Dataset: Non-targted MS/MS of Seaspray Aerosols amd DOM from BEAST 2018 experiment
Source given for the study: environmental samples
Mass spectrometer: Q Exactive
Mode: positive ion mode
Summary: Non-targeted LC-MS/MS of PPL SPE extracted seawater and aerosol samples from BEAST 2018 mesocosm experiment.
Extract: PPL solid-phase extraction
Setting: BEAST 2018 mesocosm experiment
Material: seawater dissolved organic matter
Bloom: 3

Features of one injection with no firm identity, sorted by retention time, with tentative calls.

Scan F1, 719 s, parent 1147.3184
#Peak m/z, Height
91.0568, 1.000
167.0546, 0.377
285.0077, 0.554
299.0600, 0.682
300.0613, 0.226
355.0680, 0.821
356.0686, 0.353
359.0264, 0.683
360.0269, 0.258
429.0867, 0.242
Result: Reads as siloxane background ion. Estimated probability 0.95.

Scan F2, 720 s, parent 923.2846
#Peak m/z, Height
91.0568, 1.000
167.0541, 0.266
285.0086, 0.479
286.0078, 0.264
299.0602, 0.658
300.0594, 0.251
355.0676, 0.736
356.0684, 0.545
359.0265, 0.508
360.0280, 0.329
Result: Reads as siloxane background ion. Estimated probability 0.95.

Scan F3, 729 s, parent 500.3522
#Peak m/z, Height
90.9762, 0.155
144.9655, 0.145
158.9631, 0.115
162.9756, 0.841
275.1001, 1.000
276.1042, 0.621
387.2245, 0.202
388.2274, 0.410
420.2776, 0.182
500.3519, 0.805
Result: Ion C26H53NaO5P+, likely [M+Na]+ of C26H53O5P; structure open. What was isolated is the M+1 isotope of that ion. Estimated probability 0.82.

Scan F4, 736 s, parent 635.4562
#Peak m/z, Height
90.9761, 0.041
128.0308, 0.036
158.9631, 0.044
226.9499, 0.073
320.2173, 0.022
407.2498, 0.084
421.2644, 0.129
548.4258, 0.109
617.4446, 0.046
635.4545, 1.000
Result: [M+Na]+ of C34H64N2O7; a weak lead is CCCCCCCCCCC(CCCCCCCC(=O)NCC(=O)NC(CO)C(=O)O)OC(=O)CCCCCCCCC or something close to it. Class: Carboxylic acids and derivatives. Another ion of the same compound would help confirm this. Estimated probability 0.52.
Peak formulas, by exact mass: 128.0308 C3H7NNaO3+ | 320.2173 C17H31NNaO3+ | 407.2498 C20H36N2NaO5+ | 421.2644 C21H38N2NaO5+ | 617.4446 C34H62N2NaO6+ | 635.4545 precursor

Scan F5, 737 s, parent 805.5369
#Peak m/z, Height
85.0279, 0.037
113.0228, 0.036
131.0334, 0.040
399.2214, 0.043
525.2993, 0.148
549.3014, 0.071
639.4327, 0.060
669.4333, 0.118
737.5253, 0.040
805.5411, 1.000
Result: Low-mass fragments fit 131.0334 C5H7O4+, 113.0228 C5H5O3+, 85.0279 C4H5O2+. No confident formula. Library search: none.

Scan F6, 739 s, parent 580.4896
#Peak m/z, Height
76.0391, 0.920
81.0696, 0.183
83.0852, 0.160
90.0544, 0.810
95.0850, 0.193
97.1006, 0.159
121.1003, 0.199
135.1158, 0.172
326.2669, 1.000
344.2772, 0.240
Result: [M+H]+ of C35H65NO5; a weak lead is 2-[9-[(Z)-hexadec-9-enoyl]oxyheptadecanoylamino]acetic acid, CCCCCCC=CCCCCCCCC(=O)OC(CCCCCCCC)CCCCCCCC(=O)NCC(=O)O or something close to it. Class: Carboxylic acids and derivatives. Estimated probability 0.50.
Peak formulas, by exact mass: 76.0391 C2H6NO2+ | 81.0696 C6H9+ | 83.0852 C6H11+ | 90.0544 C3H8NO2+ | 95.0850 C7H11+ | 97.1006 C7H13+ | 121.1003 C9H13+ | 135.1158 C10H15+ | 326.2669 C19H36NO3+ | 344.2772 C19H38NO4+

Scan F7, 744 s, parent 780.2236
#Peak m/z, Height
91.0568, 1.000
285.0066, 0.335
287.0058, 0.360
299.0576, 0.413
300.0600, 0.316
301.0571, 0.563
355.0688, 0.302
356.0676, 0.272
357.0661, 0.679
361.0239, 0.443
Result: No confident formula. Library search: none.

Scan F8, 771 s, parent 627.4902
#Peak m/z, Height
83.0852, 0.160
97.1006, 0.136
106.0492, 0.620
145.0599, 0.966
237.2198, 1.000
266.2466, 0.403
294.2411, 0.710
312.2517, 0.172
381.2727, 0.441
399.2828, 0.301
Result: Ion C35H67N2O7+, likely [M+H]+ of C35H66N2O7; structure open. Class: Carboxylic acids and derivatives. Estimated probability 0.98.
Structure candidates for C35H66N2O7 [M+H]+, most likely first: NAGlySer 14:0/16:0, CCCCCCCCCCCCCC(=O)OC(CCCCCCCC)CCCCCCC(=O)NCC(=O)NC(CO)C(=O)O 0.09 | CC(C)CCCCCCCCCCC(=O)OC(CCCCCCCCCCC(C)C)CC(=O)NCC(=O)NC(CO)C(=O)O (in silico) 0.05 | CCCCCCCCCCCCCC(=O)OC(CCCCCCCCCCCCC)CC(=O)NCC(=O)NC(CO)C(=O)O (in silico) 0.03 | none of these 0.83
Peak formulas, by exact mass: 83.0852 C6H11+ | 97.1006 C7H13+ | 106.0492 C3H8NO3+ | 145.0599 C5H9N2O3+ | 237.2198 C16H29O+ | 266.2466 C17H32NO+ | 294.2411 C18H32NO2+ | 312.2517 C18H34NO3+ | 381.2727 C21H37N2O4+ | 399.2828 C21H39N2O5+

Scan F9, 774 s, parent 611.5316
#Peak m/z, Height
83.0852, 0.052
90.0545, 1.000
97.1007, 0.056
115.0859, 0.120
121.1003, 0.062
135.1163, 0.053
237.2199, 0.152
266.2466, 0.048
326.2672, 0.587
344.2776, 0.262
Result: Best ion formula, uncertain: C36H71N2O5+. Estimated probability 0.81.
Peak formulas, by exact mass: 83.0852 C6H11+ | 90.0545 C3H8NO2+ | 97.1007 C7H13+ | 115.0859 C5H11N2O+ | 121.1003 C9H13+ | 135.1163 C10H15+ | 237.2199 C16H29O+ | 266.2466 C17H32NO+ | 326.2672 C19H36NO3+ | 344.2776 C19H38NO4+

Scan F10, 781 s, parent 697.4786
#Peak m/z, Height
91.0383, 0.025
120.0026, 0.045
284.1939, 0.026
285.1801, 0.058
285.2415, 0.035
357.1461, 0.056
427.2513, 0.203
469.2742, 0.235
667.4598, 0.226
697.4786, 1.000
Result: Low-mass fragments fit 91.0383 C3H7O3+. No confident formula. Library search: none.

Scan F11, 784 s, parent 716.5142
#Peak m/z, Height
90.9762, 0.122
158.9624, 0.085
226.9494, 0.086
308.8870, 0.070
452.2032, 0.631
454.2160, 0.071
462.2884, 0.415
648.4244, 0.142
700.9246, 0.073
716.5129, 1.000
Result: Best ion formula, uncertain: C39H71N3NaO7+. Another ion of the same compound would help confirm this.

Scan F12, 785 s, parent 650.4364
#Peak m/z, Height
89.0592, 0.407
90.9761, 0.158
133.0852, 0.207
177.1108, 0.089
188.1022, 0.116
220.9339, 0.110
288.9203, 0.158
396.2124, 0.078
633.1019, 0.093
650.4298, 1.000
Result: Low-mass fragments fit 133.0852 C6H13O3+, 89.0592 C4H9O2+. No confident formula. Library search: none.
